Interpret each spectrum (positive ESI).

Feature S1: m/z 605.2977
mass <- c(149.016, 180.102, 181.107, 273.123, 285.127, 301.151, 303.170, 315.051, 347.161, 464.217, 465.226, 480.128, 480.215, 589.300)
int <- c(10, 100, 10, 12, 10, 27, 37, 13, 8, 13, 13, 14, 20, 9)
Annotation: C33H41N4O7+; most likely C33H40N4O7 as [M+H]+. No structure assigned. This scan alone may not settle the call. Confidence 0.88. Eluted at 4.7 min.
Annotated peaks: 180.102: C10H14NO2+ | 273.123: C15H17N2O3+ | 285.127: C21H17O+ | 301.151: C12H21N4O5+ | 303.170: C17H23N2O3+ | 347.161: C18H23N2O5+ | 464.217: C26H30N3O5+ | 480.215: C31H30NO4+

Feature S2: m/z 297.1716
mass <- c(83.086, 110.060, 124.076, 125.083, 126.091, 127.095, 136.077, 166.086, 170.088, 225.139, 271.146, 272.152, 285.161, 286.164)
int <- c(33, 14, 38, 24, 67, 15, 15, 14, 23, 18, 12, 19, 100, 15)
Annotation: Low-mass fragments fit 126.091 C7H12NO+, 124.076 C7H10NO+, 110.060 C6H8NO+. Eluted at 4.1 min.

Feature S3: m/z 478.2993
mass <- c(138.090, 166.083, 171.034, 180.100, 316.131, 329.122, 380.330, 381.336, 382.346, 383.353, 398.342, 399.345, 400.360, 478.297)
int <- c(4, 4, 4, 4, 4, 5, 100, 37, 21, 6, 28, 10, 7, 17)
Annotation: Ion formula probably C27H44NO4S+. Class: Steroids and steroid derivatives. Confidence 0.63. Eluted at 4.5 min.
Annotated peaks: 138.090: C8H12NO+ | 380.330: C27H42N+ loss of H2O4S | 382.346: C27H44N+ loss of O4S | 398.342: C27H44NO+ loss of SO3 | 478.297: precursor

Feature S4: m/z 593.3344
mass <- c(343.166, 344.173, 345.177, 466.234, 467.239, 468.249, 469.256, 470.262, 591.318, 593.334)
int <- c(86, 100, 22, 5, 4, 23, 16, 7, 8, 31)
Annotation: C33H45N4O6+; most likely C33H44N4O6 as [M+H]+. No structure assigned. Class: Tetrapyrroles and derivatives. Confidence 0.88. Eluted at 4.1 min.
Ranked candidates for C33H44N4O6 [M+H]+: CCC1=C(C)C(=O)NC1CC1=NC(=Cc2[nH]c(CC3NC(=O)C(CC)C3C)c(C)c2CCC(=O)O)C(CCC(=O)O)=C1C (in silico): 12% | CCC=C(C)C(Cc1[nH]c(C=C2N=C(CC3NC(=O)C(C)=C3CC)C(C)=C2CCC(=O)O)c(CCC(=O)O)c1C)NC=O: 4% | other: 84%
Annotated peaks: 343.166: C19H23N2O4+ | 344.173: C19H24N2O4+• | 466.234: C26H32N3O5+ | 468.249: C26H34N3O5+ | 469.256: C26H35N3O5+• | 593.334: precursor

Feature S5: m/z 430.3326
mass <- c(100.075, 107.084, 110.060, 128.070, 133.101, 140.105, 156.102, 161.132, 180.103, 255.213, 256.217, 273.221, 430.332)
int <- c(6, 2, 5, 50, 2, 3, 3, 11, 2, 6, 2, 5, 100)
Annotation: C27H44NO3+; most likely C27H43NO3 as [M+H]+. No structure assigned. Class: Steroids and steroid derivatives. Confidence 0.84. Eluted at 4.2 min.
Annotated peaks: 100.075: C5H10NO+ | 110.060: C6H8NO+ | 128.070: C6H10NO2+ | 133.101: C10H13+ | 156.102: C8H14NO2+ | 161.132: C12H17+ | 180.103: C10H14NO2+ | 273.221: C19H29O+ | 430.332: precursor

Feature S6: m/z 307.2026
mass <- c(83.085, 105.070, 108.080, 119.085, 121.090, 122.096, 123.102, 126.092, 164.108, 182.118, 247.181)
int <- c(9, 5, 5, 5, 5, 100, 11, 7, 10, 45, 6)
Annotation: Ion formula probably C17H27N2O3+. Confidence 0.51. Eluted at 4.4 min.
Annotated peaks: 83.085: C6H11+ | 105.070: C8H9+ | 108.080: C7H10N+ | 119.085: C9H11+ | 122.096: C8H12N+ | 126.092: C7H12NO+ | 182.118: C10H16NO2+ | 247.181: C15H23N2O+ loss of C2H4O2

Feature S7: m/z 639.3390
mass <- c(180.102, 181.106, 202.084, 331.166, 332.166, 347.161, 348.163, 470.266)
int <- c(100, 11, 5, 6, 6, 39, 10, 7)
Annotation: C34H47N4O8+; most likely C34H46N4O8 as [M+H]+. No structure assigned. Confidence 0.74. Eluted at 4.7 min.
Annotated peaks: 180.102: C10H14NO2+ | 331.166: C18H23N2O4+ | 347.161: C18H23N2O5+

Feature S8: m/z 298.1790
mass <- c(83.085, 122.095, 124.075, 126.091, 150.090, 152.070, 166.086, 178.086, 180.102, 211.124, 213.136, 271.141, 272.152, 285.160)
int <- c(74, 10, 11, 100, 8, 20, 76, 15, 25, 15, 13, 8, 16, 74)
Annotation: Low-mass fragments fit 152.070 C8H10NO2+, 126.091 C7H12NO+, 83.085 C6H11+. Eluted at 4.2 min.

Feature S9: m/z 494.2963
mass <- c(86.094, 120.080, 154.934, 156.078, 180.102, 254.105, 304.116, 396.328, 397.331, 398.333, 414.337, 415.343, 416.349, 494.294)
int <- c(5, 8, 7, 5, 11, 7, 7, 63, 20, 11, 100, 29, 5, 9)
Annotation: C27H44NO5S+; most likely C27H43NO5S as [M+H]+. No structure assigned. Eluted at 4.2 min.

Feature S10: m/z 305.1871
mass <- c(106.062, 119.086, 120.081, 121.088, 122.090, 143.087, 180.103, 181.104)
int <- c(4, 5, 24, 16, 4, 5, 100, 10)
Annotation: Low-mass fragments fit 120.081 C8H10N+, 119.086 C9H11+. Often a marker: 120.081 (phenylalanine immonium); isomers are possible. Eluted at 4.2 min.

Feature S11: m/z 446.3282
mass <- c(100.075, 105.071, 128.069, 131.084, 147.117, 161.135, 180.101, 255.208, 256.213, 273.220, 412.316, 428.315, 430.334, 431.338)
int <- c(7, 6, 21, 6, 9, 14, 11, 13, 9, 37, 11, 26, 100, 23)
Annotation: Ion formula probably C27H44NO4+. This scan alone may not settle the call. Eluted at 4.4 min.

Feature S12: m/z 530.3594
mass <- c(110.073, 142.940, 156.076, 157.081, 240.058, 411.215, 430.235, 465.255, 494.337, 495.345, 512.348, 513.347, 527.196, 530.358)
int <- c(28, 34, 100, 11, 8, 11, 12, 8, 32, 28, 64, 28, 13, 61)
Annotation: Tentatively His-DCA, CC(CCC(=O)NC(Cc1cnc[nH]1)C(=O)O)C1CCC2C3CCC4CC(O)CCC4(C)C3CC(O)C12C or a related isomer (C30H47N3O5, [M+H]+). Class: Steroids and steroid derivatives. Confidence 0.69. Eluted at 4.7 min.
Annotated peaks: 156.076: C6H10N3O2+ | 430.235: C23H32N3O5+ | 494.337: C30H44N3O3+ loss of 2 H2O | 495.345: C30H45N3O3+• | 512.348: C30H46N3O4+ loss of H2O | 530.358: precursor

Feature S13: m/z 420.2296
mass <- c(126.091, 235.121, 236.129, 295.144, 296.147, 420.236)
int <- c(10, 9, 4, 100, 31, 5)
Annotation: Ion formula probably C25H30N3O3+. Confidence 0.71. Eluted at 4.1 min.
Annotated peaks: 126.091: C7H12NO+ | 295.144: C18H19N2O2+

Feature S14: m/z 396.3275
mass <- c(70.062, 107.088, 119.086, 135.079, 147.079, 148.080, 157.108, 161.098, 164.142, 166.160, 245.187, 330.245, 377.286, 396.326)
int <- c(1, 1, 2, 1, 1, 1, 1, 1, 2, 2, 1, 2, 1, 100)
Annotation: Low-mass fragments fit 157.108 C6H13N4O+, 119.086 C9H11+. Eluted at 4.8 min.

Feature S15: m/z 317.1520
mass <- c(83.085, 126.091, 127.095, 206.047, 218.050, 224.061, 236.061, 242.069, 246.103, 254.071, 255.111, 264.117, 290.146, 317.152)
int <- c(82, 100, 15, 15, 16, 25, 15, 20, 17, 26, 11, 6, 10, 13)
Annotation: Low-mass fragments fit 126.091 C7H12NO+, 83.085 C6H11+. Eluted at 4.2 min.

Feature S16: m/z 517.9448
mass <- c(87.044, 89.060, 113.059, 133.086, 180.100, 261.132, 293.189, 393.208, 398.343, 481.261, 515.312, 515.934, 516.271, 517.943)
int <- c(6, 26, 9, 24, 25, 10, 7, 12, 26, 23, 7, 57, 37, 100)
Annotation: Low-mass fragments fit 133.086 C6H13O3+, 89.060 C4H9O2+, 87.044 C4H7O2+. Often a marker: 133.086 (polyethylene glycol unit), 89.060 (polyethylene glycol unit); isomers are possible. Eluted at 4.1 min.

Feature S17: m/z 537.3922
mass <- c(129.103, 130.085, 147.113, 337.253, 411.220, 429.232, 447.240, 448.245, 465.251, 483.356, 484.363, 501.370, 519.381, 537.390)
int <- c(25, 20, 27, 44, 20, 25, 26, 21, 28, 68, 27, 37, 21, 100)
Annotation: C30H53N2O6+; most likely C30H52N2O6 as [M+H]+. No structure assigned. Eluted at 4.3 min.

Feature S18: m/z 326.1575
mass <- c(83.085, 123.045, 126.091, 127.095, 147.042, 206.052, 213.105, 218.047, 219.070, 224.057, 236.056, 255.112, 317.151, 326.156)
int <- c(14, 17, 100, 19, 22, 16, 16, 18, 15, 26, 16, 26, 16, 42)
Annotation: Low-mass fragments fit 123.045 C7H7O2+, 83.085 C6H11+. Eluted at 4.2 min.

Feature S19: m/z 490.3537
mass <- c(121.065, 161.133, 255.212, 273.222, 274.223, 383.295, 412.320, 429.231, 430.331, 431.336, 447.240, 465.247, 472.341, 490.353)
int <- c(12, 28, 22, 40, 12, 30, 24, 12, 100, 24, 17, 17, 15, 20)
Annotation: C29H48NO5+; most likely C29H47NO5 as [M+H]+. No structure assigned. Class: Steroids and steroid derivatives. Confidence 0.90. Eluted at 4.7 min.
Ranked candidates for C29H47NO5 [M+H]+: CC(=O)OC1CC(CO)CNC12OC1CC3C4CCC5CC(O)CCC5(C)C4CCC3(C)C1C2C (in silico): 15% | CC(=O)OC1CCC2(C)C(CCC3C2CCC2(C)C3CC3OC4(NCC(CO)CC4O)C(C)C32)C1 (in silico): 3% | other: 82%
Annotated peaks: 121.065: C8H9O+ | 161.133: C12H17+ | 273.222: C19H29O+ | 383.295: C26H39O2+ | 412.320: C27H42NO2+ loss of C2H6O3 | 430.331: C27H44NO3+ loss of C2H4O2 | 472.341: C29H46NO4+ loss of H2O | 490.353: precursor

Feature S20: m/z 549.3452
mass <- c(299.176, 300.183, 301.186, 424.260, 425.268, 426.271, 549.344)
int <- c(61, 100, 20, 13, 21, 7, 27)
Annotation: C32H45N4O4+; most likely C32H44N4O4 as [M+H]+. No structure assigned. This scan alone may not settle the call. Confidence 0.88. Eluted at 4.6 min.
Annotated peaks: 299.176: C18H23N2O2+ | 300.183: C18H24N2O2+• | 424.260: C25H34N3O3+ | 425.268: C27H37O4+ | 549.344: precursor

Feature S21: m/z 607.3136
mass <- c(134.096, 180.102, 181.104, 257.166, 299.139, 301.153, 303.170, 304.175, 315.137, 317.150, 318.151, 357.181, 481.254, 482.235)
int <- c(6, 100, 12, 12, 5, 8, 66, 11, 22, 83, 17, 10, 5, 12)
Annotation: C33H43N4O7+; most likely C33H42N4O7 as [M+H]+. No structure assigned. Class: Tetrapyrroles and derivatives. Confidence 0.82. Eluted at 4.4 min.
Annotated peaks: 134.096: C9H12N+ | 180.102: C10H14NO2+ | 299.139: C17H19N2O3+ | 303.170: C17H23N2O3+ | 315.137: C20H17N3O+• | 317.150: C17H21N2O4+ | 357.181: C20H25N2O4+

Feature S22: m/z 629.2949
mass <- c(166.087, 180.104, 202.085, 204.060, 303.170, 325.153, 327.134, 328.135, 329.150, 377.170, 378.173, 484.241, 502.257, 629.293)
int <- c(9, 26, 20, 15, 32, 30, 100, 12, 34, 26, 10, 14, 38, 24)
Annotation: C33H42N4NaO7+; most likely C33H42N4O7 as [M+Na]+. No structure assigned. Another ion of the same compound would help confirm this. Confidence 0.72. Eluted at 4.4 min.
Annotated peaks: 166.087: C9H12NO2+ | 202.085: C10H10N4O+• | 303.170: C17H23N2O3+ | 325.153: C17H22N2NaO3+ | 327.134: C18H19N2O4+ | 377.170: C19H25N2O6+ | 484.241: C24H35N3NaO6+ | 502.257: C29H37NNaO5+ | 629.293: precursor

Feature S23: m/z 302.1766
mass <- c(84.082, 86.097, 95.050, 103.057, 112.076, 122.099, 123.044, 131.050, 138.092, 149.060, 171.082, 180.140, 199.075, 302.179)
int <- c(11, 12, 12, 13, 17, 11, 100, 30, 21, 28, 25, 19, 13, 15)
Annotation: Low-mass fragments fit 123.044 C7H7O2+, 86.097 C5H12N+. Tentative formulas, best first: C18H24NO3+ 0.45. Eluted at 4.7 min.

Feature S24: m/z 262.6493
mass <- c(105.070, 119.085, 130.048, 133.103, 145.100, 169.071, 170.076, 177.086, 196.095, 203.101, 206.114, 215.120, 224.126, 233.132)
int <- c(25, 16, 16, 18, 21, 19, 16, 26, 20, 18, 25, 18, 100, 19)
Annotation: Unassigned. Eluted at 4.6 min.

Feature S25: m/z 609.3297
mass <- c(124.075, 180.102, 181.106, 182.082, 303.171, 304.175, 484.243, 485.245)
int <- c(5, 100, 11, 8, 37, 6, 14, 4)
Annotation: C33H45N4O7+; most likely C33H44N4O7 as [M+H]+. No structure assigned. Class: Tetrapyrroles and derivatives. Confidence 0.87. Eluted at 4.5 min.
Ranked candidates for C33H44N4O7 [M+H]+: CCC1=C(C)C(Cc2[nH]c(Cc3[nH]c(CC4NC(=O)C(C)=C4CCO)c(C)c3CCC(=O)O)c(CCC(=O)O)c2C)NC1=O: 30% | CC=C1C(=O)NC(Cc2[nH]c(Cc3[nH]c(=CC4NC(=O)C(C)C4CC)c(=CO)c3CCC(=O)O)c(CCC(=O)O)c2C)C1C: 4% | CCC1C(=O)NC(Cc2[nH]c(Cc3[nH]c(C=C4NC(=O)C(C)C4CC)c(C)c3CCC(=O)O)c(CCC(=O)O)c2C)C1=CO: 4% | other: 62%
Annotated peaks: 124.075: C7H10NO+ | 180.102: C10H14NO2+ | 303.171: C17H23N2O3+ | 484.243: C26H34N3O6+

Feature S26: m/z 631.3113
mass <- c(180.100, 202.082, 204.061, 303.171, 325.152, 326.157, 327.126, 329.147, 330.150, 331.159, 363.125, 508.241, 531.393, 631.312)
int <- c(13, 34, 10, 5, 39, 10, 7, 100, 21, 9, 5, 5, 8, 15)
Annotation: C33H44N4NaO7+; most likely C33H44N4O7 as [M+Na]+. No structure assigned. Another ion of the same compound would help confirm this. Confidence 0.80. Eluted at 4.6 min.
Annotated peaks: 180.100: C8H15NNaO2+ | 202.082: C7H12N3O4+ | 204.061: C6H10N3O5+ | 325.152: C17H22N2NaO3+ | 329.147: C16H22N2NaO4+ | 331.159: C11H24N4NaO6+ | 508.241: C26H35N3NaO6+ | 631.312: precursor

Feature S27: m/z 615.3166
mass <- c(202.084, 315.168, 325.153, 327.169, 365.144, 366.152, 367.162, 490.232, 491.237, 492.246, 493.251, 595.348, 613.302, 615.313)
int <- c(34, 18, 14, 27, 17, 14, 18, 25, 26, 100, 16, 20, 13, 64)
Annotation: [M+Na]+ of C33H44N4O6; best candidate, uncertain: Urobilinogen, CCC1=C(C)C(Cc2[nH]c(Cc3[nH]c(CC4NC(=O)C(C)=C4CC)c(C)c3CCC(=O)O)c(CCC(=O)O)c2C)NC1=O. Class: Tetrapyrroles and derivatives. Confidence 0.52. Eluted at 4.1 min.
Ranked candidates for C33H44N4O6 [M+Na]+: Urobilinogen, CCC1=C(C)C(Cc2[nH]c(Cc3[nH]c(CC4NC(=O)C(C)=C4CC)c(C)c3CCC(=O)O)c(CCC(=O)O)c2C)NC1=O: 52% | CCC1=C(C)C(Cc2[nH]c(Cc3[nH]c(CC4NC(=O)C(CC)=C4C)c(C)c3CCC(=O)O)c(CCC(=O)O)c2C)NC1=O: 7% | other: 41%
Annotated peaks: 202.084: C10H13NNaO2+ | 315.168: C16H24N2NaO3+ | 325.153: C17H22N2NaO3+ | 366.152: C16H22N4O6+• | 490.232: C26H33N3NaO5+ | 492.246: C26H35N3NaO5+ | 615.313: precursor

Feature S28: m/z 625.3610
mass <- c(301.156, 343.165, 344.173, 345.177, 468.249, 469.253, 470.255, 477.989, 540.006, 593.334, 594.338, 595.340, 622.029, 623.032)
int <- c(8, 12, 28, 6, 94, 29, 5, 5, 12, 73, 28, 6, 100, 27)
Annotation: C34H49N4O7+; most likely C34H48N4O7 as [M+H]+. No structure assigned. Confidence 0.94. Eluted at 4.1 min.
Annotated peaks: 343.165: C19H23N2O4+ | 344.173: C19H24N2O4+• | 468.249: C26H34N3O5+ | 593.334: C33H45N4O6+ loss of CH4O

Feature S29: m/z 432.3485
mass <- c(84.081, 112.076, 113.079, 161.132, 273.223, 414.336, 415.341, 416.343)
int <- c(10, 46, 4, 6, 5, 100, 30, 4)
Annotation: Tentatively CC1CNC2C(C)C3C(CC4C5CCC6CC(O)CCC6(C)C5CCC43C)OC2(O)C1 or a related isomer (C27H45NO3, [M+H]+). Confidence 0.51. Eluted at 4.5 min.
Ranked candidates for C27H45NO3 [M+H]+: CC1CNC2C(C)C3C(CC4C5CCC6CC(O)CCC6(C)C5CCC43C)OC2(O)C1: 35% | CC1CNC2(CC1O)OC1CC3C4CCC5CC(O)CCC5(C)C4CCC3(C)C1C2C: 6% | Peimine, CC1CCC2N(C1)CC1C3CC4C(CC(O)C5CC(O)CCC54C)C3CCC1C2(C)O: 3% | other: 56%
Annotated peaks: 84.081: C5H10N+ | 112.076: C6H10NO+ | 161.132: C12H17+ | 414.336: C27H44NO2+ loss of H2O

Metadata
Organism: Homo sapiens
MS platform: maXis
Study design: Untargeted metabolomics of human fecal samples from people with inflammatory bowel disease (Crohn's disease, ulcerative colitis) and healthy people, to relate metabolite profiles to disease group and severity. Runs include extraction blanks, no-injection blanks and standard mixes.
Preparation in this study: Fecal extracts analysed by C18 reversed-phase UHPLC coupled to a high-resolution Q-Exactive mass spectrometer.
Run details: clinical group: ulcerative colitis; material: feces
Study: IBD Severity Part 2 Human Samples
Keywords: Human, IBD, Fecal, Serum
Accession: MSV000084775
